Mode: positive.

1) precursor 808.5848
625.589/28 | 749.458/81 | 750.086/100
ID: Ion formula probably C44H84NNaO8P+. A better scan would help confirm this. Some main peaks are unassigned, so the spectrum may be mixed. RT 1253 s.

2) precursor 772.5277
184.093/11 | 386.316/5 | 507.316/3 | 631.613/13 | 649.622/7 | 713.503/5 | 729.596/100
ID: Ion formula probably C43H76NNaO7P+. A better scan would help confirm this. Some main peaks are unassigned, so the spectrum may be mixed. RT 1227 s.

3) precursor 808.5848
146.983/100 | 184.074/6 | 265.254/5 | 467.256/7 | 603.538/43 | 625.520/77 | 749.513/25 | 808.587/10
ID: Composition C44H84NNaO8P+; not identified further. Class: Glycerophospholipids. Estimated probability 0.95. RT 1253 s.
Peak assignments: 808.587 C44H84NNaO8P+ (precursor) | 749.513 C41H75NaO8P+ | 603.538 C39H71O4+ | 467.256 C23H41NaO6P+ | 265.254 C18H33O+ | 146.983 C2H5NaO4P+

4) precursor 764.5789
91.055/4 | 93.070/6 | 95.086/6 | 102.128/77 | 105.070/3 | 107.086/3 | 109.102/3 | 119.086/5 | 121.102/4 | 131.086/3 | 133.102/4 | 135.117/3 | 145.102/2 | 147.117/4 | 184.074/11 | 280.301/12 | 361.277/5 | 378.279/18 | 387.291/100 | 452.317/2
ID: Low-mass fragments fit 102.128 C6H16N+, 95.086 C7H11+, 93.070 C7H9+. No confident formula. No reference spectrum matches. RT 1280 s.

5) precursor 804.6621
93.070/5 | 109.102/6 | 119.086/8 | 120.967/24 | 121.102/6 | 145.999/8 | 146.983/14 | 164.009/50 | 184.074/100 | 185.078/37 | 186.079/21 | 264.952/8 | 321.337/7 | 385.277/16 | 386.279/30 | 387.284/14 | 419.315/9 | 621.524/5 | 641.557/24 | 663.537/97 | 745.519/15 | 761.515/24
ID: Low-mass fragments fit 121.102 C9H13+, 119.086 C9H11+, 109.102 C8H13+, 93.070 C7H9+. No confident formula. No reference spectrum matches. RT 1303 s.

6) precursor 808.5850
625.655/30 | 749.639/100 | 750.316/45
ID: Composition C44H84NNaO8P+; not identified further. A better scan would help confirm this. Some main peaks are unassigned, so the spectrum may be mixed. RT 1245 s.

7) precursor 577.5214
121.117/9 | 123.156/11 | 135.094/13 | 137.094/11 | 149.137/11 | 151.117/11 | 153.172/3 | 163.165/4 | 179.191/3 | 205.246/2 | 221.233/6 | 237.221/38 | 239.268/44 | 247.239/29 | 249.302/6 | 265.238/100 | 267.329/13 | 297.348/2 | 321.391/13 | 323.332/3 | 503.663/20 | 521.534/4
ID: Ion formula probably C37H69O4+. Some main peaks are unassigned, so the spectrum may be mixed. RT 1267 s.

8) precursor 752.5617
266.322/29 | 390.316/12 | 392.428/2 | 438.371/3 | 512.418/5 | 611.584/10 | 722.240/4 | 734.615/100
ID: Ion formula probably C43H79NO7P+. A better scan would help confirm this. Some main peaks are unassigned, so the spectrum may be mixed. RT 1293 s.

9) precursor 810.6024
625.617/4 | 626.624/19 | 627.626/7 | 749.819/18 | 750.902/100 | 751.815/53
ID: Composition C46H85NO8P+; not identified further. A better scan would help confirm this. Some main peaks are unassigned, so the spectrum may be mixed. RT 1249 s.

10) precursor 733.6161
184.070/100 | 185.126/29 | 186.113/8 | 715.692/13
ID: Ion formula probably C41H84N2O6P+. What was isolated is the M+2 isotope of that ion. RT 1234 s.

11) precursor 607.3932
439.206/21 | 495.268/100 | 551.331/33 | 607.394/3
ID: Ion C38H56O4P+, likely [M+H]+ of C38H55O4P; structure open. Class: Organic phosphoric acids and derivatives. Estimated probability 0.88. RT 1283 s.
Candidates for C38H55O4P [M+H]+, with the chance of each: CC(C)(C)c1ccc(OP(=O)(Oc2ccc(C(C)(C)C)cc2C(C)(C)C)Oc2ccc(C(C)(C)C)cc2C(C)(C)C)cc1 (in silico) 0.16 | (2-tert-butylphenyl) bis(2,4-ditert-butylphenyl) phosphate, CC(C)(C)c1ccc(OP(=O)(Oc2ccccc2C(C)(C)C)Oc2ccc(C(C)(C)C)cc2C(C)(C)C)c(C(C)(C)C)c1 0.04 | something else 0.80
Peak assignments: 607.394 C38H56O4P+ (precursor) | 551.331 C34H48O4P+ | 495.268 C30H40O4P+ | 439.206 C26H32O4P+

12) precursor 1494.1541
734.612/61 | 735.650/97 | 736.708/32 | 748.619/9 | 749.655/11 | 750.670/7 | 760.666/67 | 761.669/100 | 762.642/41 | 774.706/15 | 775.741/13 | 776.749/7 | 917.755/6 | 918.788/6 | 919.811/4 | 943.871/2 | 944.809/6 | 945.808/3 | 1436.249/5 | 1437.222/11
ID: Ion formula probably C80H164N2NaO16P2+. This ion alone may not settle the call. Some main peaks are unassigned, so the spectrum may be mixed. RT 1228 s.

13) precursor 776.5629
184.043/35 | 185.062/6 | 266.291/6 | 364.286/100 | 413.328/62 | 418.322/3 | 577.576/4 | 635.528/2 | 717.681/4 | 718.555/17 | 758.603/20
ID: Ion formula probably C45H79NO7P+. A better scan would help confirm this. Estimated probability 0.75. RT 1260 s.
Peak assignments: 718.555 C43H77NO5P+ | 364.286 C22H38NO3+

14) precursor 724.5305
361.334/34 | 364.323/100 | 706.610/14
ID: Tentatively the lipid PE 36:3 (C41H76NO8P, [M+H-H2O]+). A better scan would help confirm this. Estimated probability 0.69. RT 1225 s.
Peak assignments: 364.323 C23H42NO2+ | 361.334 C21H45O4+

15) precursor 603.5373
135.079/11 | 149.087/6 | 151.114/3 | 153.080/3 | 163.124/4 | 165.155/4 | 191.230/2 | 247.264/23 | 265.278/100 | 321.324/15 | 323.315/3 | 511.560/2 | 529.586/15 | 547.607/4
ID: Ion formula probably C39H71O4+. A better scan would help confirm this. Some main peaks are unassigned, so the spectrum may be mixed. RT 1277 s.

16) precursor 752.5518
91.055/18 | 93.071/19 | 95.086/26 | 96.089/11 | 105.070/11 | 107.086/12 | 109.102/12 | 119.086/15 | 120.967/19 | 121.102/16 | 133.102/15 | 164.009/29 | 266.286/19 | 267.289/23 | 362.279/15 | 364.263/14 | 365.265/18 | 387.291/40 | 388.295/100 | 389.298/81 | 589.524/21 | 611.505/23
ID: Low-mass fragments fit 133.102 C10H13+, 121.102 C9H13+, 119.086 C9H11+, 109.102 C8H13+, 107.086 C8H11+, 105.070 C8H9+, 95.086 C7H11+, 93.071 C7H9+, 91.055 C7H7+. Often a marker: 91.055 (benzyl or tropylium); isomers are possible. No confident formula. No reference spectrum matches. RT 1225 s.

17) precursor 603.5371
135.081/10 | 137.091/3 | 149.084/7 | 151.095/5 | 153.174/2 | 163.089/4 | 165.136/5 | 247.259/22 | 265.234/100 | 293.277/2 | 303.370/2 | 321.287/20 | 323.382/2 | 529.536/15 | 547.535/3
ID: Ion formula probably C39H71O4+. A better scan would help confirm this. Some main peaks are unassigned, so the spectrum may be mixed. RT 1267 s.

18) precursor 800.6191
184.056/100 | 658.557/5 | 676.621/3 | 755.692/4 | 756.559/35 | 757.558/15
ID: Ion formula probably C45H87NO8P+. A better scan would help confirm this. Some main peaks are unassigned, so the spectrum may be mixed. RT 1297 s.

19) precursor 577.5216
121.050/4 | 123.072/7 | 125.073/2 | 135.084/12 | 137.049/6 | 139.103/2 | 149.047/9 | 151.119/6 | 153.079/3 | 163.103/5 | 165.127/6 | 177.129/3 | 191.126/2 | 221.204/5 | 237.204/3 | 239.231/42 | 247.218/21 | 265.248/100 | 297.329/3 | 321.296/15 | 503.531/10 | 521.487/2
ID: Composition C37H69O4+; not identified further. A better scan would help confirm this. Some main peaks are unassigned, so the spectrum may be mixed. RT 1259 s.

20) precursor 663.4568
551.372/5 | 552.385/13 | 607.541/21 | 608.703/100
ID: Composition C42H64O4P+; not identified further. A better scan would help confirm this. Some main peaks are unassigned, so the spectrum may be mixed. RT 1280 s.

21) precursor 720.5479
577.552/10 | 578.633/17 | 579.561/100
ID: Ion formula probably C39H77NO8P+. What was isolated is the M+2 isotope of that ion. Estimated probability 0.65. RT 1260 s.

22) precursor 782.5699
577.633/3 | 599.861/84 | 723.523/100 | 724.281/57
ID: Ion formula probably C42H82NNaO8P+. Some main peaks are unassigned, so the spectrum may be mixed. RT 1229 s.

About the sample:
Organism or sample type: Homo sapiens
Instrument: LTQ Orbitrap Velos
Sample: time: 48 h; strain: HEK293T; treatment: viral protein NSP12 plasmid; material: cells
Study: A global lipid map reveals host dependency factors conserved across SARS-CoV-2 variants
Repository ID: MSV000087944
